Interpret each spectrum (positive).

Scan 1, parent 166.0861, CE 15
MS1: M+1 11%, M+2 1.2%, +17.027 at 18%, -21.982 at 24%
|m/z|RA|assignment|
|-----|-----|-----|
|77.038|84|C6H5+ (loss of C3H7NO2)|
|91.054|40|C7H7+ (loss of C2H5NO2)|
|92.059|24||
|93.069|34||
|103.054|452|C8H7+ (loss of CH5NO2)|
|104.057|41||
|120.081|1000|C8H10N+ (loss of CH2O2)|
|121.084|85||
Interpretation: [M+H]+ of C9H11NO2; probably Phenylalanine, NC(Cc1ccccc1)C(=O)O or a near isomer. Estimated probability 0.73. RT = 54 s.
Possible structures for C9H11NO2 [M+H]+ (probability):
- Phenylalanine, NC(Cc1ccccc1)C(=O)O, p=0.47
- none of these, p=0.53

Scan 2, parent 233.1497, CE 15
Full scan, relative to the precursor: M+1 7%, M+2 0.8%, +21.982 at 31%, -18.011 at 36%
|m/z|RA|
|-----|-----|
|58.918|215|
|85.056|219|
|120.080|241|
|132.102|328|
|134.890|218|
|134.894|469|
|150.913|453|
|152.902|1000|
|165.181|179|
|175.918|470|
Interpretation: Tentative composition C10H21N2O4+. This spectrum alone may not be enough to confirm it. Some main peaks are unassigned, so the spectrum may be mixed. RT = 55 s

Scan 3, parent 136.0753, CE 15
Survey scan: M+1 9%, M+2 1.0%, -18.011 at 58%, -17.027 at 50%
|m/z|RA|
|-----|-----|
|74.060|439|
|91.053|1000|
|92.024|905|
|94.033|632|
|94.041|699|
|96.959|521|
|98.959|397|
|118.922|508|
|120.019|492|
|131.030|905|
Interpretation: Tentative composition C8H10NO+. Some main peaks are unassigned, so the spectrum may be mixed. RT = 56 s

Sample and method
MS platform: Waters SYNAPT G2-S
